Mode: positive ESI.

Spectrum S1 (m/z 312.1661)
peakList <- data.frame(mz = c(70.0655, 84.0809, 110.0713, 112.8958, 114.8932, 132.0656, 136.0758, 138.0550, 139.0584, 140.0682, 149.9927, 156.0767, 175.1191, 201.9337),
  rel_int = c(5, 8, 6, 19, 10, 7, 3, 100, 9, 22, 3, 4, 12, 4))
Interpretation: Low-mass fragments fit 132.0656 C5H10NO3+, 84.0809 C5H10N+, 70.0655 C4H8N+. tR 15 s.

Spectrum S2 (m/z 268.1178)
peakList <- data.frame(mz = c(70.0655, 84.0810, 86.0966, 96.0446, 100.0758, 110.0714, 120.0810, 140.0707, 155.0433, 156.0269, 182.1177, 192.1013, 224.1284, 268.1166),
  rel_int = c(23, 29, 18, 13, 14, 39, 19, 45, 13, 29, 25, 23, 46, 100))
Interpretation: Neutral losses: CO2 to 224.1284, C3H2O3 to 182.1177. Low-mass fragments fit 120.0810 C8H10N+, 96.0446 C5H6NO+, 86.0966 C5H12N+, 84.0810 C5H10N+, 70.0655 C4H8N+. tR 41 s.

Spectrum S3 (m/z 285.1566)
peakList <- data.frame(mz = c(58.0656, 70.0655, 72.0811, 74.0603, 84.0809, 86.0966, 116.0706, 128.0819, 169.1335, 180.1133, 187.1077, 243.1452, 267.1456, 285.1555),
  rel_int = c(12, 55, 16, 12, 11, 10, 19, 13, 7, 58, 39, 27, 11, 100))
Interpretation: Ion C12H21N4O4+, likely [M+H]+ of C12H20N4O4; structure open. Likely class: Carboxylic acids and derivatives. tR 29 s.
Possible structures for C12H20N4O4 [M+H]+ (probability): CC(=O)NC(CCCN=C1NC(=O)C(C)N1C)C(=O)O (in silico) (13%); something else (87%)
Assigned peaks: 58.0656 C3H8N+; 70.0655 C4H8N+; 72.0811 C4H10N+; 74.0603 C3H8NO+; 84.0809 C5H10N+; 86.0966 C5H12N+ (loss of C7H9N3O4); 116.0706 C5H10NO2+ (loss of C7H11N3O2); 128.0819 C5H10N3O+ (loss of C7H11NO3); 169.1335 C9H17N2O+ (loss of C3H4N2O3); 180.1133 C9H14N3O+ (loss of C3H7NO3); 187.1077 C8H15N2O3+ (loss of C4H6N2O); 243.1452 C10H19N4O3+ (loss of C2H2O); 267.1456 C12H19N4O3+ (loss of H2O); 285.1555 C12H21N4O4+ precursor

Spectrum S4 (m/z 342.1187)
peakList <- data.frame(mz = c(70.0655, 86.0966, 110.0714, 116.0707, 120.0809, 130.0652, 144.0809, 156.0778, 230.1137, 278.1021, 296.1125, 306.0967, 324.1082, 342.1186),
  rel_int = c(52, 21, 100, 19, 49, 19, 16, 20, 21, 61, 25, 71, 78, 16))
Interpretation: Ion C15H20NO8+, likely [M+H]+ of C15H19NO8; structure open. Likely class: Carboxylic acids and derivatives. tR 37 s.
Possible structures for C15H19NO8 [M+H]+ (probability): O=C(O)C(Cc1ccccc1)NC(=O)C1OC(O)C(O)C(O)C1O (in silico) (13%); something else (87%)
Assigned peaks: 70.0655 C4H8N+; 86.0966 C5H12N+; 116.0707 C5H10NO2+; 120.0809 C8H10N+; 130.0652 C9H8N+; 144.0809 C10H10N+ (loss of C5H10O8); 278.1021 C14H16NO5+ (loss of CH2O2 + H2O); 296.1125 C14H18NO6+ (loss of CH2O2); 306.0967 C15H16NO6+ (loss of 2 H2O); 324.1082 C15H18NO7+ (loss of H2O); 342.1186 C15H20NO8+ precursor

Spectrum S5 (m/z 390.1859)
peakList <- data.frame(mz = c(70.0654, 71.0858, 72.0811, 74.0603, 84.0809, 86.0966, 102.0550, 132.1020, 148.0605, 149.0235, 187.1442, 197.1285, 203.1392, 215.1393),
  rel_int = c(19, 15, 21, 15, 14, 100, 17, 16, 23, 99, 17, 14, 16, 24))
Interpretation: Tentatively Leu-Glu-Glu, CC(C)CC(N)C(=O)NC(CCC(=O)O)C(=O)NC(CCC(=O)O)C(=O)O or a related isomer (C16H27N3O8, [M+H]+). tR 35 s.
Possible structures for C16H27N3O8 [M+H]+ (probability): Leu-Glu-Glu, CC(C)CC(N)C(=O)NC(CCC(=O)O)C(=O)NC(CCC(=O)O)C(=O)O (10%); Glu-Leu-Glu, CC(C)CC(NC(=O)C(N)CCC(=O)O)C(=O)NC(CCC(=O)O)C(=O)O (3%); Ile-Glu-Glu, CCC(C)C(N)C(=O)NC(CCC(=O)O)C(=O)NC(CCC(=O)O)C(=O)O (3%); something else (84%)
Assigned peaks: 70.0654 C4H8N+; 71.0858 C5H11+; 72.0811 C4H10N+; 74.0603 C3H8NO+; 84.0809 C5H10N+; 86.0966 C5H12N+; 102.0550 C4H8NO2+; 132.1020 C6H14NO2+; 148.0605 C5H10NO4+; 149.0235 C8H5O3+; 187.1442 C9H19N2O2+; 197.1285 C10H17N2O2+ (loss of C6H11NO6); 203.1392 C9H19N2O3+ (loss of C7H9NO5); 215.1393 C10H19N2O3+ (loss of C6H9NO5)

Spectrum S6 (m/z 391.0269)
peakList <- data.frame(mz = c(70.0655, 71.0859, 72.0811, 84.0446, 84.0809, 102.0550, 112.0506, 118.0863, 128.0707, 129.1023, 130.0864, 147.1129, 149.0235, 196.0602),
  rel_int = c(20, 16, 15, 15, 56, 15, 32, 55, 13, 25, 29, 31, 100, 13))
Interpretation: Tentative formulas, best first: C13H15N2O8S2+ (91% of fragment height). Low-mass fragments fit 147.1129 C6H15N2O2+, 118.0863 C5H12NO2+, 102.0550 C4H8NO2+, 84.0809 C5H10N+, 84.0446 C4H6NO+, 72.0811 C4H10N+, 71.0859 C5H11+, 70.0655 C4H8N+. tR 18 s.

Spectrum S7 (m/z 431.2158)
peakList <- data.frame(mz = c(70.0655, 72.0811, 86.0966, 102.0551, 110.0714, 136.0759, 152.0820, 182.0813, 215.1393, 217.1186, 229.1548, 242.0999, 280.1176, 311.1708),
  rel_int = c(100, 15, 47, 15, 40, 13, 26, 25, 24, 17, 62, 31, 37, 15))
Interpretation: Low-mass fragments fit 136.0759 C8H10NO+, 102.0551 C4H8NO2+, 86.0966 C5H12N+, 72.0811 C4H10N+, 70.0655 C4H8N+. tR 39 s.

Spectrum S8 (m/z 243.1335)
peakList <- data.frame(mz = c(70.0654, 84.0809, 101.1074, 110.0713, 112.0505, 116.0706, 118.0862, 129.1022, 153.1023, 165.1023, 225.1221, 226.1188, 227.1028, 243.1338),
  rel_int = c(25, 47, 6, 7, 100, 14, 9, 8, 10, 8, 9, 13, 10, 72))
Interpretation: Ion formula C11H19N2O4+; adduct and structure open. This ion alone may not settle the call. tR 18 s.

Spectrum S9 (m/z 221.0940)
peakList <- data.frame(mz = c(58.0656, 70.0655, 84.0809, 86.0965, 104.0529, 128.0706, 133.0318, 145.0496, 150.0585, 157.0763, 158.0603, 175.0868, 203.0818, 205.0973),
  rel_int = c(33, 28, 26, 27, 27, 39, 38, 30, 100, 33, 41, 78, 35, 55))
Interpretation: Ion C8H17N2O3S+, likely [M+H]+ of C8H16N2O3S; structure open. Likely class: Carboxylic acids and derivatives. A better scan would help confirm this. tR 28 s.
Possible structures for C8H16N2O3S [M+H]+ (probability): Alanyl-methionine, CSCCC(NC(=O)C(C)N)C(=O)O (15%); something else (85%)
Assigned peaks: 58.0656 C3H8N+ (loss of C5H9NO3S); 70.0655 C4H8N+ (loss of C4H9NO3S); 84.0809 C5H10N+ (loss of C3H7NO3S); 86.0965 C5H12N+ (loss of C3H5NO3S); 104.0529 C4H10NS+ (loss of C4H7NO3); 128.0706 C6H10NO2+ (loss of C2H7NOS); 133.0318 C5H9O2S+ (loss of C3H8N2O); 150.0585 C5H12NO2S+ (loss of C3H5NO)

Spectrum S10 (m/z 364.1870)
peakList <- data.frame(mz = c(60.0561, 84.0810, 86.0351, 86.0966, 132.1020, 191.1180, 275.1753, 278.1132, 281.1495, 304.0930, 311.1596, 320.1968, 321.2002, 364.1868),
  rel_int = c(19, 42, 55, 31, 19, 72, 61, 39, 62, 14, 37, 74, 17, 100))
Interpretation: Best ion formula, uncertain: C18H26N3O5+. This spectrum alone may not be enough to confirm it. tR 41 s.
Possible structures for C18H25N3O5 [M+H]+ (probability): Libenzapril, NCCCCC(NC1CCc2ccccc2N(CC(=O)O)C1=O)C(=O)O (12%); something else (88%)
Assigned peaks: 84.0810 C5H10N+; 86.0966 C5H12N+; 132.1020 C6H14NO2+; 191.1180 C11H15N2O+ (loss of C7H11NO4); 275.1753 C16H23N2O2+ (loss of C2H3NO3); 278.1132 C13H16N3O4+ (loss of C5H10O); 281.1495 C14H21N2O4+ (loss of C4H5NO); 311.1596 C15H23N2O5+ (loss of C3H3N); 320.1968 C17H26N3O3+ (loss of CO2); 364.1868 C18H26N3O5+ precursor

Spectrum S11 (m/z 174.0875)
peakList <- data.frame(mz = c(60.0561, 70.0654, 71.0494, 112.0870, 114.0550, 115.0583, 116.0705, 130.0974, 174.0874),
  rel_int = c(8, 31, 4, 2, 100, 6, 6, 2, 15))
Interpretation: Tentatively 2-oxoarginine, N=C(N)NCCCC(=O)C(=O)O (C6H11N3O3, [M+H]+). Likely class: Carboxylic acids and derivatives. tR 19 s.
Possible structures for C6H11N3O3 [M+H]+ (probability): 2-oxoarginine, N=C(N)NCCCC(=O)C(=O)O (70%); something else (30%)
Assigned peaks: 70.0654 C4H8N+ (loss of C2H4N2O3); 71.0494 C4H7O+ (loss of C2H5N3O2); 114.0550 C5H8NO2+ (loss of CH4N2O); 116.0705 C5H10NO2+ (loss of CH2N2O); 174.0874 C6H12N3O3+ precursor

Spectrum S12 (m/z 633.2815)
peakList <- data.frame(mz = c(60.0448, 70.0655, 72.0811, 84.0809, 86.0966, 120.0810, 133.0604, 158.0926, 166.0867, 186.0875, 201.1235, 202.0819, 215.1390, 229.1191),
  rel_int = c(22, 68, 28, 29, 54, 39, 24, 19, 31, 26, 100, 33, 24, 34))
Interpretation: Low-mass fragments fit 120.0810 C8H10N+, 86.0966 C5H12N+, 84.0809 C5H10N+, 72.0811 C4H10N+, 70.0655 C4H8N+, 60.0448 C2H6NO+. tR 32 s.

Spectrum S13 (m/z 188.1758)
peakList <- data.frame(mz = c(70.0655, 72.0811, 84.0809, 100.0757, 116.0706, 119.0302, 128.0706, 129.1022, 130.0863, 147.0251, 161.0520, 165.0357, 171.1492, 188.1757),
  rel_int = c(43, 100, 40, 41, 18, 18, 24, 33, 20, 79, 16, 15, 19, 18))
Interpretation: Tentatively N1-Acetylspermidine, CC(=O)NCCCNCCCCN (C9H21N3O, [M+H]+). Likely class: Carboximidic acids and derivatives. tR 16 s.
Possible structures for C9H21N3O [M+H]+ (probability): N1-Acetylspermidine, CC(=O)NCCCNCCCCN (54%); something else (46%)
Assigned peaks: 70.0655 C4H8N+ (loss of C5H14N2O); 72.0811 C4H10N+ (loss of C5H12N2O); 84.0809 C5H10N+ (loss of C4H12N2O); 100.0757 C5H10NO+ (loss of C4H12N2); 129.1022 C6H13N2O+ (loss of C3H9N); 171.1492 C9H19N2O+ (loss of NH3); 188.1757 C9H22N3O+ precursor

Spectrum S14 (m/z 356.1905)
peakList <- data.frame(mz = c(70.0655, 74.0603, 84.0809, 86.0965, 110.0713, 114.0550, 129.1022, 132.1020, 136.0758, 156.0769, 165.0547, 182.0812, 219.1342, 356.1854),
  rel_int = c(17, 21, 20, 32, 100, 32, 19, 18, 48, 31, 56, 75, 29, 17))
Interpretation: Best ion formula, uncertain: C15H26N5O5+. A better scan would help confirm this. tR 23 s.
Assigned peaks: 70.0655 C4H8N+; 74.0603 C3H8NO+; 84.0809 C5H10N+; 86.0965 C5H12N+; 110.0713 C5H8N3+; 114.0550 C5H8NO2+; 129.1022 C6H13N2O+; 132.1020 C6H14NO2+; 136.0758 C8H10NO+; 156.0769 C6H10N3O2+; 165.0547 C9H9O3+ (loss of C6H17N5O2); 182.0812 C9H12NO3+ (loss of C6H14N4O2); 219.1342 C9H19N2O4+ (loss of C6H7N3O)

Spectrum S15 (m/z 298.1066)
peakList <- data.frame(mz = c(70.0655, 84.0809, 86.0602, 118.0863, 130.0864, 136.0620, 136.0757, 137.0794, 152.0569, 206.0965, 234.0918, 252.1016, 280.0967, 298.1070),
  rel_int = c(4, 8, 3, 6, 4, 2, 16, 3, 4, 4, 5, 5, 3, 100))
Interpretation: Best ion formula, uncertain: C17H16NO4+. tR 21 s.
Assigned peaks: 70.0655 C4H8N+; 84.0809 C5H10N+; 86.0602 C4H8NO+; 136.0757 C8H10NO+ (loss of C9H6O3); 206.0965 C15H12N+ (loss of C2H4O4); 234.0918 C16H12NO+ (loss of CH2O2 + H2O); 252.1016 C16H14NO2+ (loss of CH2O2); 280.0967 C17H14NO3+ (loss of H2O); 298.1070 C17H16NO4+ precursor

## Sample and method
Species: Mus musculus
Instrument: QExactive
Material: feces
Strain: DBA/2J
Time: 1 week
Data set: Mouse Paroxetine administration
